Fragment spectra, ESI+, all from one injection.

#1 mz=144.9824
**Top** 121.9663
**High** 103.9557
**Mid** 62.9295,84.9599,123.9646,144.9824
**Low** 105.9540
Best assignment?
Likely inorganic or metal-containing ion. Confidence 0.80. Observed at 3.5 min.

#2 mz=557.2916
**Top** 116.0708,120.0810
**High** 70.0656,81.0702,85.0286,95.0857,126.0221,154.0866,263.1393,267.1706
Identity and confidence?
Fragments with one fitting formula: 154.0866 C8H12NO2+, 120.0810 C8H10N+, 116.0708 C5H10NO2+, 95.0857 C7H11+, 85.0286 C4H5O2+, 81.0702 C6H9+, 70.0656 C4H8N+. Ranked ion formulas (unconfirmed): C23H45N2O13+ 0.21. Observed at 3.5 min.

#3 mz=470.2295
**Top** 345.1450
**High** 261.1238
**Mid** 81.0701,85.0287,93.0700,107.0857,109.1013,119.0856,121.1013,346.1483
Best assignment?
Ranked ion formulas (unconfirmed): C25H32N3O6+ 0.57. The first would be C25H31N3O6 as [M+H]+. Assuming C25H32N3O6+: fragments: 345.1450 C18H21N2O5+, 261.1238 C14H17N2O3+, 121.1013 C9H13+, 119.0856 C9H11+, 109.1013 C8H13+, 107.0857 C8H11+, 93.0700 C7H9+, 85.0287 C4H5O2+, 81.0701 C6H9+. Observed at 3.4 min.

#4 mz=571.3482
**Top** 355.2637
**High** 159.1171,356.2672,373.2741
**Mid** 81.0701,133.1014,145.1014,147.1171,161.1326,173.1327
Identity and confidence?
Ion C30H51O10+, likely [M+H]+ of C30H50O10; structure open. Class: Steroids and steroid derivatives. Confidence 0.97. Observed at 3.5 min.
Candidates for C30H50O10 [M+H]+, with the chance of each: CC(CCC(=O)O)C1CCC2C3C(O)C(O)C4CC(OC5OC(CO)C(O)C(O)C5O)CCC4(C)C3CCC12C (0.10) | CC(CCC(=O)O)C1CCC2C3C(O)C(OC4OC(CO)C(O)C(O)C4O)C4CC(O)CCC4(C)C3CCC12C (in silico) (0.06) | other (0.84)
Assigned peaks: 373.2741 C24H37O3+ | 173.1327 C13H17+ | 161.1326 C12H17+ | 159.1171 C12H15+ | 147.1171 C11H15+ | 145.1014 C11H13+ | 133.1014 C10H13+ | 81.0701 C6H9+

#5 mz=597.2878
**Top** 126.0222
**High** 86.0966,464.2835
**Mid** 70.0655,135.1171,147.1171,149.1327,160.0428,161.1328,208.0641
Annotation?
Likely Taurochenodeoxycholic acid 3-sulfate, CC(CCC(=O)NCCS(=O)(=O)O)C1CCC2C3C(O)CC4CC(OS(=O)(=O)O)CCC4(C)C3CCC12C or a close isomer (C26H45NO9S2, [M+NH4]+). Confidence 0.73. Observed at 3.4 min.
Candidates for C26H45NO9S2 [M+NH4]+, with the chance of each: Taurochenodeoxycholic acid 3-sulfate, CC(CCC(=O)NCCS(=O)(=O)O)C1CCC2C3C(O)CC4CC(OS(=O)(=O)O)CCC4(C)C3CCC12C (0.36) | Taurochenodeoxycholic acid 7-sulfate, CC(CCC(=O)NCCS(=O)(=O)O)C1CCC2C3C(OS(=O)(=O)O)CC4CC(O)CCC4(C)C3CCC12C (0.13) | taurodeoxycholic acid 3-sulfate, CC(CCC(=O)NCCS(=O)(=O)O)C1CCC2C3CCC4CC(OS(=O)(=O)O)CCC4(C)C3CC(O)C12C (0.05) | other (0.46)
Assigned peaks: 208.0641 C7H14NO4S+ | 161.1328 C12H17+ | 160.0428 C6H10NO2S+ | 149.1327 C11H17+ | 147.1171 C11H15+ | 135.1171 C10H15+ | 126.0222 C2H8NO3S+ | 86.0966 C5H12N+ | 70.0655 C4H8N+

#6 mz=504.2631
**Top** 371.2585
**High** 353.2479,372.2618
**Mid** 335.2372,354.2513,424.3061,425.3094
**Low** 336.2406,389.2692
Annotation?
Ion formula probably C24H42NO8S+. Observed at 3.6 min.

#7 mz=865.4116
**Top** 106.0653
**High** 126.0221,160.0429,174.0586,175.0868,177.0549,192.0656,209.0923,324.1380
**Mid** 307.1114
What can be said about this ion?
Fragments with one fitting formula: 106.0653 C7H8N+. Observed at 3.4 min.

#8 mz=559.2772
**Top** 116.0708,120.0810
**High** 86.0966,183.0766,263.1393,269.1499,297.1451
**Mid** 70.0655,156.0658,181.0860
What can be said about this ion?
Fragments with one fitting formula: 156.0658 C7H10NO3+, 120.0810 C8H10N+, 116.0708 C5H10NO2+, 86.0966 C5H12N+, 70.0655 C4H8N+. Ranked ion formulas (unconfirmed): C28H39N4O8+ 0.31. Observed at 3.4 min.

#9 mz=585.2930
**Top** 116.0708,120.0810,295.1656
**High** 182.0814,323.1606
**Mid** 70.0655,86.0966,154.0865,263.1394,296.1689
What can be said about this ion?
Ion C30H41N4O8+, likely [M+H]+ of C30H40N4O8; structure open. Confidence 0.86. Observed at 3.5 min.
Assigned peaks: 323.1606 C16H23N2O5+ | 295.1656 C15H23N2O4+ | 263.1394 C14H19N2O3+ | 182.0814 C9H12NO3+ | 154.0865 C8H12NO2+ | 120.0810 C8H10N+ | 116.0708 C5H10NO2+ | 86.0966 C5H12N+ | 70.0655 C4H8N+

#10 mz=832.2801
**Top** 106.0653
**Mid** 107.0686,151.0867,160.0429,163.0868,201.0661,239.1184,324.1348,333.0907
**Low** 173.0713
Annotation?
Fragments with one fitting formula: 151.0867 C8H11N2O+, 106.0653 C7H8N+. Observed at 3.4 min.

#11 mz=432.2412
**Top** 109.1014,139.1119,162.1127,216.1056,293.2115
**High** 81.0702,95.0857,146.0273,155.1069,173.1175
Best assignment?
Ion formula probably C21H38NO6S+. This scan alone may not settle the call. Confidence 0.67. Observed at 3.5 min.
Assigned peaks: 293.2115 C18H29O3+ | 216.1056 C10H18NO2S+ | 173.1175 C9H17O3+ | 162.1127 C7H16NO3+ | 155.1069 C9H15O2+ | 146.0273 C5H8NO2S+ | 139.1119 C9H15O+ | 109.1014 C8H13+ | 95.0857 C7H11+ | 81.0702 C6H9+

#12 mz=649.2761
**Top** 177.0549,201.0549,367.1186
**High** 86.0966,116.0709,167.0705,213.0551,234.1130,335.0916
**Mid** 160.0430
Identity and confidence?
Ion C35H41N2O10+, likely [M+H]+ of C35H40N2O10; structure open. Confidence 0.80. Observed at 3.5 min.
Candidates for C35H40N2O10 [M+H]+, with the chance of each: COc1cc(C=CC(=O)NCCCCNC(=O)C=Cc2cc(OC)c3c(c2)C(CO)C(c2cc(OC)c(O)c(OC)c2)O3)ccc1O (in silico) (0.10) | other (0.90)
Assigned peaks: 367.1186 C21H19O6+ | 335.0916 C20H15O5+ | 234.1130 C13H16NO3+ | 213.0551 C13H9O3+ | 201.0549 C12H9O3+ | 177.0549 C10H9O3+ | 167.0705 C9H11O3+ | 116.0709 C5H10NO2+ | 86.0966 C5H12N+

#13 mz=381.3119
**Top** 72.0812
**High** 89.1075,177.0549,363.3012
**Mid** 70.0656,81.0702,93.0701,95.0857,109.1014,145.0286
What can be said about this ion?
Ion C22H41N2O3+, likely [M+H]+ of C22H40N2O3; structure open. Confidence 0.78. Observed at 3.5 min.
Candidates for C22H40N2O3 [M+H]+, with the chance of each: CCCCCC(O)C=CC1CCC(=O)C1CCCCC(=O)NCCCCN (in silico) (0.11) | other (0.89)
Assigned peaks: 363.3012 C22H39N2O2+ loss of H2O | 177.0549 C10H9O3+ | 145.0286 C9H5O2+ | 109.1014 C8H13+ | 95.0857 C7H11+ | 93.0701 C7H9+ | 89.1075 C4H13N2+ | 81.0702 C6H9+ | 72.0812 C4H10N+ | 70.0656 C4H8N+

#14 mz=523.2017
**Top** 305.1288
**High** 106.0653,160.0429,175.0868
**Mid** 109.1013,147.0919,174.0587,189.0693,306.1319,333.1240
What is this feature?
Fragments with one fitting formula: 147.0919 C9H11N2+, 109.1013 C8H13+, 106.0653 C7H8N+. Ranked ion formulas (unconfirmed): C27H31N4O5S+ 0.28. Observed at 3.5 min.

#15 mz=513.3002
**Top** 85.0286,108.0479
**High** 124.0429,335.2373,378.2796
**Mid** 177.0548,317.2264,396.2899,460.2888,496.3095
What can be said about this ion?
Ion formula probably C26H45N2O6S+. This scan alone may not settle the call. Confidence 0.73. Observed at 3.6 min.
Assigned peaks: 177.0548 C10H9O3+ | 124.0429 C3H10NO2S+ | 108.0479 C3H10NOS+ | 85.0286 C4H5O2+

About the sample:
Sample origin: Mus musculus
Instrument: Q Exactive
Preparation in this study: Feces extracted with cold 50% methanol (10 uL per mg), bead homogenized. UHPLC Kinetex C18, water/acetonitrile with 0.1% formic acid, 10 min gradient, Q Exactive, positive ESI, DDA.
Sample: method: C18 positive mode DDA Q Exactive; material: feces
Dataset: Maternal Infant Mouse Antibiotics
